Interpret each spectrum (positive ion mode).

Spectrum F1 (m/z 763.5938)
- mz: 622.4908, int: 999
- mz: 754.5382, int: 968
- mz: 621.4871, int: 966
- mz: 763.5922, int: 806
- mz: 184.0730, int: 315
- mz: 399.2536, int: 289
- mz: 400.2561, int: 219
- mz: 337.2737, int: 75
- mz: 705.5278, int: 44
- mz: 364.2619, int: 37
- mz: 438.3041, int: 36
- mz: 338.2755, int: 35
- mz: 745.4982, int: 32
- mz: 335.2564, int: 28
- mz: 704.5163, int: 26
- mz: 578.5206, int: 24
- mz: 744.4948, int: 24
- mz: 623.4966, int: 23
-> Tentatively the lipid PC 33:1 (C41H80NO8P, [M+NH4]+). RT 5.6 min.
Peaks: 337.2737 C21H37O3+; 399.2536 C25H35O4+; 621.4871 C34H70O7P+; 763.5922 C41H84N2O8P+ (precursor)

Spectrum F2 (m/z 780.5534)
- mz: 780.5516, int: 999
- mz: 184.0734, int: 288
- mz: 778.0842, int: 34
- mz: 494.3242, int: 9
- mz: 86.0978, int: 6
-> Ion C44H79NO8P+, likely [M+H]+ of C44H78NO8P; structure open. Likely class: Glycerophospholipids. RT 5.7 min.

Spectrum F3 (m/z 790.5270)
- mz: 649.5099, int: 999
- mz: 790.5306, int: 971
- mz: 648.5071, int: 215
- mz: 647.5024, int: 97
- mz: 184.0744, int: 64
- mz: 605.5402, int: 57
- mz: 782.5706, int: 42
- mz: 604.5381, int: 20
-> Best ion formula, uncertain: C45H75NO8P+. The selected precursor is its M+2 isotope peak. RT 5.9 min.

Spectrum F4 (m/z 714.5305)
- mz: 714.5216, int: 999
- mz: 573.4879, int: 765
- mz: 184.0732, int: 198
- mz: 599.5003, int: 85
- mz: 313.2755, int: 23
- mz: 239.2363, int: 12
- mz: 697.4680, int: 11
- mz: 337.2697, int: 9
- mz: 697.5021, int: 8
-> Candidate ion formulas, none certain: C43H72NO7+ (score 0.57, explains 91%). Under C43H72NO7+: peaks explained: 599.5003 C39H67O4+, 573.4879 C37H65O4+. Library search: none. RT 6.0 min.

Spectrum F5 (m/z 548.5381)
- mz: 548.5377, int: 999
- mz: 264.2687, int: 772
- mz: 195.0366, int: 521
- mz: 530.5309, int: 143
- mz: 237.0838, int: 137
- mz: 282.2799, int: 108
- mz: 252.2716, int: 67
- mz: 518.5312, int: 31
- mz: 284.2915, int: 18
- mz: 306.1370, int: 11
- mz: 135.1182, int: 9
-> Best ion formula, uncertain: C36H70NO2+. Likely class: Sphingolipids. RT 6.5 min.
Peaks: 264.2687 C18H34N+; 282.2799 C18H36NO+; 518.5312 C35H68NO+ (loss of CH2O); 530.5309 C36H68NO+ (loss of H2O); 548.5377 C36H70NO2+ (precursor)

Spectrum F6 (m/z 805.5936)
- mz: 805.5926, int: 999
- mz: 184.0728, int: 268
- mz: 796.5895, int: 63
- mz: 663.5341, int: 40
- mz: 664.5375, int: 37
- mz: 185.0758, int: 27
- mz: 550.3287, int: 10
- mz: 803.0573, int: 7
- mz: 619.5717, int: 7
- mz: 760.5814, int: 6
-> Best ion formula, uncertain: C47H83NO7P+. RT 6.7 min.

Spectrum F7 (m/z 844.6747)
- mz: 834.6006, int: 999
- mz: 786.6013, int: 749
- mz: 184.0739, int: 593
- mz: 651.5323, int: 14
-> Best ion formula, uncertain: C48H95NO8P+. RT 6.8 min.
Peaks: 786.6013 C44H85NO8P+ (loss of C4H10)

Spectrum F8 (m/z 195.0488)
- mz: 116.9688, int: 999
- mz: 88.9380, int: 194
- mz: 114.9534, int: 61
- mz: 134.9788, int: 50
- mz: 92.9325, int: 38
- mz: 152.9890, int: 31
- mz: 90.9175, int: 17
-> Likely inorganic or metal-containing ion. RT 7.1 min.

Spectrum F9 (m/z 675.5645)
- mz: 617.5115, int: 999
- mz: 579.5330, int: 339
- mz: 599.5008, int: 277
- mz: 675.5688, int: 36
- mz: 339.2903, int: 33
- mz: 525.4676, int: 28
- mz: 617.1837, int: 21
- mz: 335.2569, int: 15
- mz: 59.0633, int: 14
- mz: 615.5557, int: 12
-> Likely inorganic or metal-containing ion. RT 7.3 min.

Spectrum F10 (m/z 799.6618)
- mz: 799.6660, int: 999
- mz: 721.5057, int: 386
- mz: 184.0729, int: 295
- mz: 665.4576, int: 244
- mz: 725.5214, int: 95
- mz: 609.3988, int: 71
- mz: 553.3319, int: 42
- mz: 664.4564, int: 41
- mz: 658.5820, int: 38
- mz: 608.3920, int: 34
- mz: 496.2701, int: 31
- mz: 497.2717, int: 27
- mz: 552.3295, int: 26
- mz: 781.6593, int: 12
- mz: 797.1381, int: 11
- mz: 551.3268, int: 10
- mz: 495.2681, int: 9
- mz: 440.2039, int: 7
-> Composition C46H92N2O6P+; not identified further. This scan alone may not settle the call. RT 7.6 min.

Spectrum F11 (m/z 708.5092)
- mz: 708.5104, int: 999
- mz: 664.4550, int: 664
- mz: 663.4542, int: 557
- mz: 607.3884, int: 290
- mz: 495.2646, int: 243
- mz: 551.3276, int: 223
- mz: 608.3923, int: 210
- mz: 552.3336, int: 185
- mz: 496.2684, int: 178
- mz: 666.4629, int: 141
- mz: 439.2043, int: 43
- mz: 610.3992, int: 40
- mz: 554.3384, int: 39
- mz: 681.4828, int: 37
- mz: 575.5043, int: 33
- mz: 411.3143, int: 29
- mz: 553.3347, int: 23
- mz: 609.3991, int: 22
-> Losses from the precursor: C3H6 to 666.4629, C2H7N to 663.4542. No confident formula. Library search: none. RT 7.6 min.

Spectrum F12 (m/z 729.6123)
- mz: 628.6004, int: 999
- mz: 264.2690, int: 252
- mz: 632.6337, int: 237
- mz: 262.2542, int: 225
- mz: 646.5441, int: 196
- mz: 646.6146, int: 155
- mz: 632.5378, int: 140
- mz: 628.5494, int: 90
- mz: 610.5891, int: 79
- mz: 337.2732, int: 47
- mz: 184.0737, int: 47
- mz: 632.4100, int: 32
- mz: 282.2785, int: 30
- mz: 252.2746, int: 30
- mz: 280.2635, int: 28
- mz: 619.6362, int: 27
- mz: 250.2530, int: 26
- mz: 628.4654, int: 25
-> Best ion formula, uncertain: C45H81N2O5+. Another ion of the same compound would help confirm this. RT 8.1 min.

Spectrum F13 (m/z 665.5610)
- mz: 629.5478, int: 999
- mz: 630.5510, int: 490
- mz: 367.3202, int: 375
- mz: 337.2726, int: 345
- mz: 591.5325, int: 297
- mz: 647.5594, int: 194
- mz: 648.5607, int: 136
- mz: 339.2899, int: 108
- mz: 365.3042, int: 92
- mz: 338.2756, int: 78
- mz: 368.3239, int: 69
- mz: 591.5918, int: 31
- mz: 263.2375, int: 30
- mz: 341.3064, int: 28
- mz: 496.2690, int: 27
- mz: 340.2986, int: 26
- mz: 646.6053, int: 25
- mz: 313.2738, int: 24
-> Candidate ion formulas, none certain: C41H78O4P+ (score 0.24, explains 74%). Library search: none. RT 8.2 min.

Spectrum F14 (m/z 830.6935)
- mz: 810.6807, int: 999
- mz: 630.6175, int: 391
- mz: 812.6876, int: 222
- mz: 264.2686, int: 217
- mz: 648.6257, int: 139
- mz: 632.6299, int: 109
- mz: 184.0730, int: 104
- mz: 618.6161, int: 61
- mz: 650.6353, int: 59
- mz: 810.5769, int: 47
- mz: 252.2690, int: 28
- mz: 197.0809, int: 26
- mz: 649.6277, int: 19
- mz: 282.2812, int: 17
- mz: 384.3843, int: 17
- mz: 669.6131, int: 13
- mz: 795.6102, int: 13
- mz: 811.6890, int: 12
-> Likely the lipid HexCer 42:1;O3 (C48H93NO9, [M+H]+). The selected precursor is its M+2 isotope peak. RT 8.2 min.

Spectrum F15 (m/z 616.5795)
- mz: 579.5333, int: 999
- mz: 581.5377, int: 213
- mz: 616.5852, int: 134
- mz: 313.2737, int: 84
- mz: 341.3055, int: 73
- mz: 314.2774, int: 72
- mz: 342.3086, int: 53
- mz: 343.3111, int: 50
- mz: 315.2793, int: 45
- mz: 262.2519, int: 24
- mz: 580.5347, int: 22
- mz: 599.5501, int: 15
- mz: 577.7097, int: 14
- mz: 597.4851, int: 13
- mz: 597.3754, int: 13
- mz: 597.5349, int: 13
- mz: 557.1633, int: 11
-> Composition C37H76NO5+; not identified further. Likely class: Glycerolipids. The selected precursor is its M+2 isotope peak. RT 8.4 min.

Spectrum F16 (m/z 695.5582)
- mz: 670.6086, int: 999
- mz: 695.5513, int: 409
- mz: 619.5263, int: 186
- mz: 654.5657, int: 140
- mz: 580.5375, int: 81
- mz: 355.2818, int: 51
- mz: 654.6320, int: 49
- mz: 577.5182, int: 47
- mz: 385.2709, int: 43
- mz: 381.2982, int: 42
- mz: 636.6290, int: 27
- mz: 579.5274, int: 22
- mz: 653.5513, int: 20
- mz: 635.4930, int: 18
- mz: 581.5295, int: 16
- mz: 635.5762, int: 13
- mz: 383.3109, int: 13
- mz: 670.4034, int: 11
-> Likely inorganic or metal-containing ion. RT 8.4 min.

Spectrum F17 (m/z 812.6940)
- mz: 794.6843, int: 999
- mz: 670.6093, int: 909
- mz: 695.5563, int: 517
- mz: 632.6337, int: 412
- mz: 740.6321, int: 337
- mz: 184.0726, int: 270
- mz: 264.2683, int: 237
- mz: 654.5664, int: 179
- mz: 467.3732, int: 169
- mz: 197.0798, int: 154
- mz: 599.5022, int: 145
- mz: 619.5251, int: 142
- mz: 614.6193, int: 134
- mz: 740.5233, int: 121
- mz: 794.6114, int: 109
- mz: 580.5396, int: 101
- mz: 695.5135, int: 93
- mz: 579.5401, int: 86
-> Likely the lipid HexCer 42:1;O2 (C48H93NO8, [M+H]+). RT 8.4 min.
Peaks: 197.0798 C10H13O4+; 264.2683 C18H34N+; 467.3732 C28H51O5+; 632.6337 C42H82NO2+; 654.5664 C39H76NO6+; 740.6321 C48H84O5+•; 794.6843 C48H92NO7+ (loss of H2O)

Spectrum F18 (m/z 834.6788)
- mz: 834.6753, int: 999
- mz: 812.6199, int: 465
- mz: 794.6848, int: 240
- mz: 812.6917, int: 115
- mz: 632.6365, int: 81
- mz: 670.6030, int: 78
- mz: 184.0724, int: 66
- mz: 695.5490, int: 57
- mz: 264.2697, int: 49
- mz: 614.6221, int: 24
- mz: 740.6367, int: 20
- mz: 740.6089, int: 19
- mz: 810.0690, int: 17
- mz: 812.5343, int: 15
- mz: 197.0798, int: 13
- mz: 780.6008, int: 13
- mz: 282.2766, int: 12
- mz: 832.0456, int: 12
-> Best ion formula, uncertain: C48H93NNaO8+. Another ion of the same compound would help confirm this. RT 8.4 min.

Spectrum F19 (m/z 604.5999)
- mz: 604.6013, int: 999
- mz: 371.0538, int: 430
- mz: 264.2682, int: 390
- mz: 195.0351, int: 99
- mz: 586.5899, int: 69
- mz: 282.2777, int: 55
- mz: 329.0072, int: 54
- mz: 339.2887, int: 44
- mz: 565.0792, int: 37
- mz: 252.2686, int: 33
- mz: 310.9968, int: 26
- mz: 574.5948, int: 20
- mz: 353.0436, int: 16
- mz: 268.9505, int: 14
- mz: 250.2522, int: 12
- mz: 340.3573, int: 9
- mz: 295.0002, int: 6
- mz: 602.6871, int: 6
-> Best ion formula, uncertain: C40H78NO2+. This scan alone may not settle the call. RT 8.5 min.

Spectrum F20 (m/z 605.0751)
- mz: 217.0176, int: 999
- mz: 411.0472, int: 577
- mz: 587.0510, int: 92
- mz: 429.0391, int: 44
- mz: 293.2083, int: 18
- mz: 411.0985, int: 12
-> Candidate ion formulas, none certain: C18H27N2O17P2+ (score 0.11, explains 83%). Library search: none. RT 8.7 min.

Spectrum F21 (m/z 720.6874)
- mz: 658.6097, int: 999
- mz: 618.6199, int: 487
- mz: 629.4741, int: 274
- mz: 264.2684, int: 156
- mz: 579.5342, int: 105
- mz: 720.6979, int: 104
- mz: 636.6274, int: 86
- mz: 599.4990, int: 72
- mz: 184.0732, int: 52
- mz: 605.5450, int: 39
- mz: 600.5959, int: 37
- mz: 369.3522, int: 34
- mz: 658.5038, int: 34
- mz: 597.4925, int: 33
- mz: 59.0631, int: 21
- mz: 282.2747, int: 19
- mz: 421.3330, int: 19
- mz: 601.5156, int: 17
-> Candidate ion formulas, none certain: C46H90NO4+ (score 0.58, explains 59%). Under C46H90NO4+: main product ions: 658.6097 C43H80NO3+, 636.6274 C41H82NO3+, 618.6199 C41H80NO2+, 579.5342 C37H71O4+, 264.2684 C18H34N+. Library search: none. RT 8.7 min.

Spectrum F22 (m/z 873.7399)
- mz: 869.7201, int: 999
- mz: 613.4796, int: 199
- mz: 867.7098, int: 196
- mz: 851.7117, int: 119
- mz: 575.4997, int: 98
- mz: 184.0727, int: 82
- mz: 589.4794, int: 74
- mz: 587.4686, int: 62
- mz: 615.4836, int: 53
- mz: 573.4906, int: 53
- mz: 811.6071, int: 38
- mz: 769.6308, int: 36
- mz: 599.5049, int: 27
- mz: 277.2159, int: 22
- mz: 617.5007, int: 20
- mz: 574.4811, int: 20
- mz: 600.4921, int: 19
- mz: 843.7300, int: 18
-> Best ion formula, uncertain: C50H102N2O7P+. Much of the strong signal is not assigned to this ion. RT 8.9 min.

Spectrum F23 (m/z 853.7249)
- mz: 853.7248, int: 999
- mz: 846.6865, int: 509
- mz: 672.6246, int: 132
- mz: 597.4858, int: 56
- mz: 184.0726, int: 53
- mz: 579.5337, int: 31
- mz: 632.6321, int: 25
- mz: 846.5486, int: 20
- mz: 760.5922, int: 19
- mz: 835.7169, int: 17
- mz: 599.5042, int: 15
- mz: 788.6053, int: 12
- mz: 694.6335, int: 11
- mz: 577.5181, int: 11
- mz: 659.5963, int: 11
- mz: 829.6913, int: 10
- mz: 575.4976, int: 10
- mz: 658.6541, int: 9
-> Composition C55H97O6+; not identified further. This scan alone may not settle the call. RT 8.9 min.

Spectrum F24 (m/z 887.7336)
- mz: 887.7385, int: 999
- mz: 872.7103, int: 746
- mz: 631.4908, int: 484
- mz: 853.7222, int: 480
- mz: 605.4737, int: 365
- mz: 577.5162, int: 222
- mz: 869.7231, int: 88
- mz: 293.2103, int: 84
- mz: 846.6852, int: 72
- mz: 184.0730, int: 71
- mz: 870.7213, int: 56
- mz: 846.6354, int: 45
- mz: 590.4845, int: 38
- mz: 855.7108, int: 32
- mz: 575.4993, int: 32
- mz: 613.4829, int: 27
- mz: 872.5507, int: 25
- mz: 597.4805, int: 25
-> Best ion formula, uncertain: C55H99O8+. RT 8.9 min.
Peaks: 293.2103 C18H29O3+; 577.5162 C37H69O4+; 631.4908 C39H67O6+; 855.7108 C54H95O7+ (loss of CH4O); 869.7231 C55H97O7+ (loss of H2O); 872.7103 C54H96O8+•; 887.7385 C55H99O8+ (precursor)

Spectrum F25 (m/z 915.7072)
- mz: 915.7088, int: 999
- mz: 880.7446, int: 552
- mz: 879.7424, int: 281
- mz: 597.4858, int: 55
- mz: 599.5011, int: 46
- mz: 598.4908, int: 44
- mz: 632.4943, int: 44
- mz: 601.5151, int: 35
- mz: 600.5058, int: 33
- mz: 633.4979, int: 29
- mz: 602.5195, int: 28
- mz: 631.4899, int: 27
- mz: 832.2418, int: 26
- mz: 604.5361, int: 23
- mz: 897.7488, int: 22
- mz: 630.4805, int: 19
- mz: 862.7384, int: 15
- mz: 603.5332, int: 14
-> Best ion formula, uncertain: C57H96NaO7+. Another ion of the same compound would help confirm this. RT 9.0 min.

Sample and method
Source: Rattus norvegicus
Preparation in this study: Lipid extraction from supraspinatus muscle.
Material: supraspinatus muscle
Health: rotator cuff tear
Setting: left shoulder
Time: 0 days after surgery
Study: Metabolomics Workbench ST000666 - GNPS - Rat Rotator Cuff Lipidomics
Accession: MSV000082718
